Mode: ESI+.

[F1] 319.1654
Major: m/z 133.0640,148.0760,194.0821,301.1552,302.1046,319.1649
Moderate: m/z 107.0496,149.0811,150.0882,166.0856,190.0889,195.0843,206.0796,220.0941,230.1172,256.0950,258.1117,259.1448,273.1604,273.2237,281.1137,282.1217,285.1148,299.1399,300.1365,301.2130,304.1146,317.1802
Likely formula C17H22N2O4 ([M+H]+, ion C17H23N2O4+). RT 3.6 min.

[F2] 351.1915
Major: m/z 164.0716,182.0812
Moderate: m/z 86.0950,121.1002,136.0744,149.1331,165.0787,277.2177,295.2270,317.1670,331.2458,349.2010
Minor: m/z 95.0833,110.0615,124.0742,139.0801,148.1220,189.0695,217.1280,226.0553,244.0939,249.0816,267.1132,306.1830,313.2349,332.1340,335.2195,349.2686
Tentative composition C18H27N2O5+. A better scan would help confirm this. RT 3.8 min.

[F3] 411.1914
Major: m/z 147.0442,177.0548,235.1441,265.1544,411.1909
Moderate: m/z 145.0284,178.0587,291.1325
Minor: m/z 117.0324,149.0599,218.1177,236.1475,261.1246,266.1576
[M+H]+ of C23H26N2O5, probably COc1cc(C=CC(=O)NCCCCNC(=O)C=Cc2ccc(O)cc2)ccc1O. RT 3.8 min.
Peak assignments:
- 145.0284: C9H5O2+
- 147.0442: C9H7O2+ coumaroyl acylium
- 177.0548: C10H9O3+ feruloyl acylium
- 218.1177: C13H16NO2+ from *CCCCNC(=O)C=Cc1ccc(O)cc1
- 235.1441: C13H19N2O2+ from *NCCCCNC(=O)C=Cc1ccc(O)cc1
- 265.1544: C14H21N2O3+
- 291.1325: C15H19N2O4+ from *C(=O)NCCCCNC(=O)C=Cc1ccc(O)c(OC)c1
- 411.1909: C23H27N2O5+ precursor
Structure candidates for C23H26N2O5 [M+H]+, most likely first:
- COc1cc(C=CC(=O)NCCCCNC(=O)C=Cc2ccc(O)cc2)ccc1O (0.73)
- Coumaroyl feruloylputrescine, COc1cc(C=CC(=O)N(CCCCN)C(=O)C=Cc2ccc(O)cc2)ccc1O (0.04)
- other (0.23)

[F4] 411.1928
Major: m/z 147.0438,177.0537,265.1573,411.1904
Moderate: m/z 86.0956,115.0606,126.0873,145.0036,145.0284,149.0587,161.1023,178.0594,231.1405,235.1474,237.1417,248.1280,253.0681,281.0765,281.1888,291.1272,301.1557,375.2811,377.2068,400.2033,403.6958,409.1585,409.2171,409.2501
Tentative composition C23H27N2O5+. RT 3.6 min.
Peak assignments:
- 86.0956: C5H12N+
- 145.0284: C9H5O2+
- 147.0438: C9H7O2+
- 149.0587: C9H9O2+
- 177.0537: C10H9O3+
- 235.1474: C18H19+
- 248.1280: C14H18NO3+
- 265.1573: C19H21O+
- 281.1888: C20H25O+
- 301.1557: C17H21N2O3+
- 411.1904: C23H27N2O5+ precursor
Structure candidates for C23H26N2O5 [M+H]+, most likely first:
- COc1cc(C=CC(=O)NCCCCNC(=O)C=Cc2ccc(O)cc2)ccc1O (0.38)
- other (0.62)

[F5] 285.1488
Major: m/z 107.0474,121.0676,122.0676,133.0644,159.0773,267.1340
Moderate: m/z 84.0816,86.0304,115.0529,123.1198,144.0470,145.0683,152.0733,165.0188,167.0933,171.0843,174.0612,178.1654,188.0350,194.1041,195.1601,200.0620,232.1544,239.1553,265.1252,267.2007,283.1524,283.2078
Low-mass fragments fit 84.0816 C5H10N+. Commonly read as 84.0816 (lysine or pipecolate immonium), though other structures fit. No confident formula. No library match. RT 3.7 min.

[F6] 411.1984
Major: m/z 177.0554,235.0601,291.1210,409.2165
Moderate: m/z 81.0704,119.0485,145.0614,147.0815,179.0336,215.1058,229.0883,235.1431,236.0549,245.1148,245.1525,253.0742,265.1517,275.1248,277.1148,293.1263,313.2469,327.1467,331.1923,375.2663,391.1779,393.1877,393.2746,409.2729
Tentative composition C21H31O8+. A better scan would help confirm this. RT 3.7 min.

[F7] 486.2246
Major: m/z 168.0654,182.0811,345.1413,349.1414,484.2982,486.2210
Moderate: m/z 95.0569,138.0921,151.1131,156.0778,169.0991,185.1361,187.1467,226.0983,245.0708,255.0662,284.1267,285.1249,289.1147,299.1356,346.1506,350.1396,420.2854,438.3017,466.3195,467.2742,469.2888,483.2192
No confident formula. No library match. RT 3.7 min.

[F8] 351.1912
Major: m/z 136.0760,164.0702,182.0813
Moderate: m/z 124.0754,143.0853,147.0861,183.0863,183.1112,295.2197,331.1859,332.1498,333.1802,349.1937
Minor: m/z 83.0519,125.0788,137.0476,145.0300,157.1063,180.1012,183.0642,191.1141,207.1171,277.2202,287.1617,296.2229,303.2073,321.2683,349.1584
Likely formula C18H26N2O5 ([M+H]+, ion C18H27N2O5+). A better scan would help confirm this. RT 3.7 min.
Peak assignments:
- 124.0754: C7H10NO+
- 136.0760: C8H10NO+
- 143.0853: C11H11+
- 164.0702: C9H10NO2+
- 180.1012: C10H14NO2+
- 182.0813: C9H12NO3+
- 207.1171: C16H15+
- 333.1802: C18H25N2O4+ (loss of H2O)

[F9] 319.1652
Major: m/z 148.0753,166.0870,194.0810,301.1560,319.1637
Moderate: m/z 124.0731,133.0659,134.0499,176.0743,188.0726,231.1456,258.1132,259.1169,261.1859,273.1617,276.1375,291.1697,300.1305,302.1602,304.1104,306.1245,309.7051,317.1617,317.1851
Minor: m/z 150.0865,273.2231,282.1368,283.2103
The ion is C17H23N2O4+. A better scan would help confirm this. RT 3.6 min.

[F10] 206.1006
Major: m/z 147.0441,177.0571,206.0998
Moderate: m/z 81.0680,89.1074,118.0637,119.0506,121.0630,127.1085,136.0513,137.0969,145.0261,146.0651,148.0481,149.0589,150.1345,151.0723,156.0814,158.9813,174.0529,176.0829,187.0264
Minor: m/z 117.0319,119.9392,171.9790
No confident formula. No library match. RT 3.8 min.

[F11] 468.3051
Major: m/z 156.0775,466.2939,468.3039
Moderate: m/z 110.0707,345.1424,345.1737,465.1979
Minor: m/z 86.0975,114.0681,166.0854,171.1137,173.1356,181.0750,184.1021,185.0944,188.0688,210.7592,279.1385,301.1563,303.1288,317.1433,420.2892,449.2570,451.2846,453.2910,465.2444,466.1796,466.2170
Tentative composition C24H42N3O6+. A better scan would help confirm this. RT 3.7 min.

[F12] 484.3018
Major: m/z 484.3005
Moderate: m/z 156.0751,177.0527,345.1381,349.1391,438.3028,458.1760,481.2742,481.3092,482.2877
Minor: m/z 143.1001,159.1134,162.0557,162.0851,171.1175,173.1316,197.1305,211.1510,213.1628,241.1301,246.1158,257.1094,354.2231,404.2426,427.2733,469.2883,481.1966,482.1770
Low-mass fragments fit 173.1316 C13H17+, 171.1175 C13H15+. No confident formula. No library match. RT 3.8 min.

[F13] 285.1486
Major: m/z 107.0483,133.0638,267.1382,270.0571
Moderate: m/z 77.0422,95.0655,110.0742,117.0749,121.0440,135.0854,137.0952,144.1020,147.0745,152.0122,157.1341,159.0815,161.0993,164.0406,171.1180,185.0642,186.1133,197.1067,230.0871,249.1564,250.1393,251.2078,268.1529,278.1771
The ion is C18H21O3+. RT 3.7 min.

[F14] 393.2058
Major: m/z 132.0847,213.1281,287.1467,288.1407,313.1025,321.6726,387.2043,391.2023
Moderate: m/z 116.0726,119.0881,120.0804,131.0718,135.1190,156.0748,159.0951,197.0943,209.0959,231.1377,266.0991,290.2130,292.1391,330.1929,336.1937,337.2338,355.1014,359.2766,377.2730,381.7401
Low-mass fragments fit 120.0804 C8H10N+. Commonly read as 120.0804 (phenylalanine immonium), though other structures fit. No confident formula. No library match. RT 3.6 min.

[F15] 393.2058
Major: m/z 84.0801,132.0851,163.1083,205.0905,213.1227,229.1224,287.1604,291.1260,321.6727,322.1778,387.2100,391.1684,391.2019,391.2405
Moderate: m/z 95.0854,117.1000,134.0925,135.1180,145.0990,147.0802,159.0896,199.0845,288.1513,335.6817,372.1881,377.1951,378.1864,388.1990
Low-mass fragments fit 95.0854 C7H11+, 84.0801 C5H10N+. Commonly read as 84.0801 (lysine or pipecolate immonium), though other structures fit. No confident formula. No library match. RT 3.6 min.

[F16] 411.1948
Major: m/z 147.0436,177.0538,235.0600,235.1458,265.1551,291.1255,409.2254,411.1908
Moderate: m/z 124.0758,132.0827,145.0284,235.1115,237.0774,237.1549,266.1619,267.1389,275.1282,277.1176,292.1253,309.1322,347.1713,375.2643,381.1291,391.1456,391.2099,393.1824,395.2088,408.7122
Losses from the precursor: H2O to 393.1824. Low-mass fragments fit 124.0758 C7H10NO+. No confident formula. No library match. RT 3.6 min.

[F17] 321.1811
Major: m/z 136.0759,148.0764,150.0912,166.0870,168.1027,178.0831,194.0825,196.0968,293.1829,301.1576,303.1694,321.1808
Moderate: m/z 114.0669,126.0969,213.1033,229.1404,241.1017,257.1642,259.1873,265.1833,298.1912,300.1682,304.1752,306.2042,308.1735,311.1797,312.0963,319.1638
Likely formula C17H24N2O4 ([M+H]+, ion C17H25N2O4+). RT 3.8 min.

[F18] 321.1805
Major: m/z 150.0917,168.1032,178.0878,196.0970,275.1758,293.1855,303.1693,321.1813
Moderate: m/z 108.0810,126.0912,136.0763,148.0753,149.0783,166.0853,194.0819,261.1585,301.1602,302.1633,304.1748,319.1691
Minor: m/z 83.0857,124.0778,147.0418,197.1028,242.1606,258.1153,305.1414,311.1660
Likely formula C17H24N2O4 ([M+H]+, ion C17H25N2O4+). RT 3.7 min.
Peak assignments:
- 83.0857: C6H11+
- 108.0810: C7H10N+
- 126.0912: C7H12NO+
- 136.0763: C8H10NO+
- 148.0753: C9H10NO+
- 150.0917: C9H12NO+
- 166.0853: C9H12NO2+
- 194.0819: C10H12NO3+
- 196.0970: C10H14NO3+
- 261.1585: C15H21N2O2+ (loss of C2H4O2)
- 275.1758: C16H23N2O2+ (loss of CH2O2)
- 293.1855: C16H25N2O3+ (loss of CO)
- 303.1693: C17H23N2O3+ (loss of H2O)
- 321.1813: C17H25N2O4+ precursor

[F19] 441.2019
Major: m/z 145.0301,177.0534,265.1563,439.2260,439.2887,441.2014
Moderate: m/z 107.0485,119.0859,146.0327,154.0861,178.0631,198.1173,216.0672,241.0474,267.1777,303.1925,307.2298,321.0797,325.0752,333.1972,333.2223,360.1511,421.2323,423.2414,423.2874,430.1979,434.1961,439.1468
[M+H]+ of C24H28N2O6; probably Diferuloyl putrescine, COc1cc(C=CC(=O)NCCCCNC(=O)C=Cc2ccc(O)c(OC)c2)ccc1O or a near isomer. RT 3.8 min.

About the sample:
Species: Mus musculus
MS platform: maXis
Preparation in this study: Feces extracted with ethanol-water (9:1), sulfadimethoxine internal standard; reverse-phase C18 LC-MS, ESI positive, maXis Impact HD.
Sample: strain: FVB; material: feces; health: no IgA; method: reverse phase C18, ESI positive, maXis Impact HD; antibiotics: none; extract: ethanol-water (9:1); treatment: normal chow diet; time: 4 months
Project: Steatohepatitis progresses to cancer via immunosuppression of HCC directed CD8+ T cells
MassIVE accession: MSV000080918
